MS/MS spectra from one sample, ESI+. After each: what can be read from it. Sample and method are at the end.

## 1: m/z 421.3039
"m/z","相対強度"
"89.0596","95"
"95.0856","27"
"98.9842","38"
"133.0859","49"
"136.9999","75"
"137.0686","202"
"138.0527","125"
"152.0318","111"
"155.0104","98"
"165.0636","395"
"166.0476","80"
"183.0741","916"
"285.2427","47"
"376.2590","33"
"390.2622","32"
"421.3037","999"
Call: Tentatively 4-amino-2-(octadecanoylamino)-4-oxobutanoic acid, CCCCCCCCCCCCCCCCCC(=O)NC(CC(N)=O)C(=O)O or a related isomer (C22H42N2O4, [M+Na]+). Elutes at 10.7 min.
Peak formulas, by exact mass: 137.0686 C5H10N2NaO+; 138.0527 C5H9NNaO2+; 152.0318 C5H7NNaO3+; 165.0636 C6H10N2NaO2+; 166.0476 C6H9NNaO3+; 183.0741 C6H12N2NaO3+; 285.2427 C17H33O3+ (C5H9N2NaO lost); 421.3037 precursor
Ranked candidates for C22H42N2O4 [M+Na]+: 4-amino-2-(octadecanoylamino)-4-oxobutanoic acid, CCCCCCCCCCCCCCCCCC(=O)NC(CC(N)=O)C(=O)O: 0.04; 5-amino-2-(heptadecanoylamino)-5-oxopentanoic acid, CCCCCCCCCCCCCCCCC(=O)NC(CCC(N)=O)C(=O)O (in silico): 0.04; 2-(hexadecanoylamino)-5-(methylamino)-5-oxopentanoic acid, CCCCCCCCCCCCCCCC(=O)NC(CCC(=O)NC)C(=O)O: 0.03; something else: 0.89

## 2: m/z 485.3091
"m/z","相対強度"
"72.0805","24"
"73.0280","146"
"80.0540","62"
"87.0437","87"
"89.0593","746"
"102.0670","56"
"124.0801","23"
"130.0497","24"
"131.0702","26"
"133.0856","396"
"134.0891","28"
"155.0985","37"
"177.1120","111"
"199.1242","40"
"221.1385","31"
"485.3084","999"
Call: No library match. No formula scored well. Small ions: 133.0856 C6H13O3+, 89.0593 C4H9O2+, 87.0437 C4H7O2+, 73.0280 C3H5O2+. Elutes at 10.7 min.

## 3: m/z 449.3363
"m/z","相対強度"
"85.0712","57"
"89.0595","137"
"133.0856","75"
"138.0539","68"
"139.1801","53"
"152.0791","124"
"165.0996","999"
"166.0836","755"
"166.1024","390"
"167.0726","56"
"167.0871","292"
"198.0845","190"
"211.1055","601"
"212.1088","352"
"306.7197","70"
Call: C24H46N2NaO4+; most likely C24H46N2O4 as [M+Na]+. No structure assigned. This ion alone may not settle the call. Elutes at 10.7 min.
Peak formulas, by exact mass: 165.0996 C7H14N2NaO+; 166.0836 C7H13NNaO2+; 211.1055 C8H16N2NaO3+

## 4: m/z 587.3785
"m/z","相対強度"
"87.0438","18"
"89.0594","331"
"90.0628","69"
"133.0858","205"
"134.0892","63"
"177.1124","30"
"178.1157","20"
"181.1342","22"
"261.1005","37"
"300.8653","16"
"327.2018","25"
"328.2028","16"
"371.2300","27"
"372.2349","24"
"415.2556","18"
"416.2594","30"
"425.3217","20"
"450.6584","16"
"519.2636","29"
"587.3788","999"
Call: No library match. No formula scored well. Small ions: 133.0858 C6H13O3+, 89.0594 C4H9O2+, 87.0438 C4H7O2+. Elutes at 10.7 min.

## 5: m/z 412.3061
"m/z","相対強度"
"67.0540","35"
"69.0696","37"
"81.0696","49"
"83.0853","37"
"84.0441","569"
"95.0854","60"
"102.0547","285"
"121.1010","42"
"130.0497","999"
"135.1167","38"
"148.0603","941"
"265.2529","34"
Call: Tentatively the lipid FA 18:1 amide of glutamic acid (C23H41NO5, [M+H]+). Elutes at 10.8 min.
Peak formulas, by exact mass: 81.0696 C6H9+; 84.0441 C4H6NO+; 95.0854 C7H11+; 102.0547 C4H8NO2+; 121.1010 C9H13+; 130.0497 C5H8NO3+; 148.0603 C5H10NO4+

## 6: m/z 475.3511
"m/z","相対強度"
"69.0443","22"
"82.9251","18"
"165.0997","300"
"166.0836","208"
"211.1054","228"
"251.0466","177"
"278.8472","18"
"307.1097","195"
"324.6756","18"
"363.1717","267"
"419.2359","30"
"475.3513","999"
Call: Ion formula probably C26H48N2NaO4+. Elutes at 10.8 min.
Peak formulas, by exact mass: 69.0443 C3H5N2+; 165.0997 C7H14N2NaO+; 166.0836 C7H13NNaO2+; 211.1054 C8H16N2NaO3+; 475.3513 precursor

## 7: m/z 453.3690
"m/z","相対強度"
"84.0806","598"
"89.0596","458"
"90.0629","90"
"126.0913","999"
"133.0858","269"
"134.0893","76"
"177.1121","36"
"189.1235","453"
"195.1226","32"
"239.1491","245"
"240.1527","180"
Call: C26H49N2O4+; most likely C26H48N2O4 as [M+H]+. No structure assigned. Elutes at 10.8 min.
Peak formulas, by exact mass: 84.0806 C5H10N+; 126.0913 C7H12NO+; 189.1235 C8H17N2O3+

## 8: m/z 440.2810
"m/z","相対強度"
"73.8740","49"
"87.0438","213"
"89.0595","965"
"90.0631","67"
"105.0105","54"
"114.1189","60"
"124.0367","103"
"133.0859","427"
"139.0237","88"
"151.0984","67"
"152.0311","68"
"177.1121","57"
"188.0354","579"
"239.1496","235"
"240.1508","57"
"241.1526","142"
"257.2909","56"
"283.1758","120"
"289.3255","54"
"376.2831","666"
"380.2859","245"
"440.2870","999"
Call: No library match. No formula scored well. Small ions: 133.0859 C6H13O3+, 89.0595 C4H9O2+, 87.0438 C4H7O2+. Elutes at 10.9 min.

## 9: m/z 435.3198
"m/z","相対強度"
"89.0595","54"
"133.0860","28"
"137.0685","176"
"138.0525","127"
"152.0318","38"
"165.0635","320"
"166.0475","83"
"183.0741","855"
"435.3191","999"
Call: Ion formula probably C23H44N2NaO4+. Elutes at 10.9 min.
Peak formulas, by exact mass: 137.0685 C5H10N2NaO+; 138.0525 C5H9NNaO2+; 152.0318 C5H7NNaO3+; 165.0635 C6H10N2NaO2+; 166.0475 C6H9NNaO3+; 183.0741 C6H12N2NaO3+; 435.3191 precursor

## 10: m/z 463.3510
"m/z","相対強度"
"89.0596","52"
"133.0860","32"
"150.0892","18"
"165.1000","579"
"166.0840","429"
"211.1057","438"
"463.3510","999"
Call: Ion formula probably C25H48N2NaO4+. Elutes at 10.9 min.
Peak formulas, by exact mass: 165.1000 C7H14N2NaO+; 166.0840 C7H13NNaO2+; 211.1057 C8H16N2NaO3+; 463.3510 precursor

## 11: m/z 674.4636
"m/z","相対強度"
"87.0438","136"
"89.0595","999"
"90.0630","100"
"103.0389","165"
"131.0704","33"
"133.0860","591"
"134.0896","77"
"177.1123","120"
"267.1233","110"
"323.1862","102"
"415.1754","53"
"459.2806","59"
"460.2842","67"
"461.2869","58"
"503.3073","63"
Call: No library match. No formula scored well. Small ions: 133.0860 C6H13O3+, 103.0389 C4H7O3+, 89.0595 C4H9O2+, 87.0438 C4H7O2+. Elutes at 11.0 min.

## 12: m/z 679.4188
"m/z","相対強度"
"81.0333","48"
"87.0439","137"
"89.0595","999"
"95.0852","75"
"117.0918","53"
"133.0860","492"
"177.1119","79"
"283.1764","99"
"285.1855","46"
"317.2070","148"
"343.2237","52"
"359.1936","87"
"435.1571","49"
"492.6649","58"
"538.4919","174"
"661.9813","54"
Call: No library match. No formula scored well. Small ions: 133.0860 C6H13O3+, 95.0852 C7H11+, 89.0595 C4H9O2+, 87.0439 C4H7O2+. Elutes at 11.0 min.

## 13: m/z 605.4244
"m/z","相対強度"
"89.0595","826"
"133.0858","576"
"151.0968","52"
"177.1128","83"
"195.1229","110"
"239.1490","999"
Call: Tentatively Polidocanol, CCCCCCCCCCCCOCCOCCOCCOCCOCCOCCOCCOCCOCCO or a related isomer (C30H62O10, [M+Na]+). This ion alone may not settle the call. Elutes at 11.1 min.
Peak formulas, by exact mass: 89.0595 C4H9O2+; 133.0858 C6H13O3+; 151.0968 C6H15O4+; 177.1128 C8H17O4+; 195.1229 C8H19O5+; 239.1490 C10H23O6+

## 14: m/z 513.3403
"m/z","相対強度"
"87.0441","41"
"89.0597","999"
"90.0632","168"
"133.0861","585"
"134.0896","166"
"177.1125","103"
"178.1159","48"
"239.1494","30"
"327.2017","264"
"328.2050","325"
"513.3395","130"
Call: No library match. No formula scored well. Small ions: 133.0861 C6H13O3+, 89.0597 C4H9O2+. Elutes at 11.2 min.

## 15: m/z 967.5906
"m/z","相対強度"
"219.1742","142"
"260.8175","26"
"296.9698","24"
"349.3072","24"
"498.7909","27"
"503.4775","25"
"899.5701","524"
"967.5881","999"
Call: Ion formula probably C57H84NaO11+. This ion alone may not settle the call. Elutes at 11.9 min.

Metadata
Sample origin: Amycolatopsis japonicum
Acquired on: Orbitrap ID-X
Study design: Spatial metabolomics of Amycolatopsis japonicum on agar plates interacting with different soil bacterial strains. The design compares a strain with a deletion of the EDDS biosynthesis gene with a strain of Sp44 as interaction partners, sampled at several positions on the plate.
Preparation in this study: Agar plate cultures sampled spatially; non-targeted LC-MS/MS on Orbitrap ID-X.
Setting: agar plate
Study: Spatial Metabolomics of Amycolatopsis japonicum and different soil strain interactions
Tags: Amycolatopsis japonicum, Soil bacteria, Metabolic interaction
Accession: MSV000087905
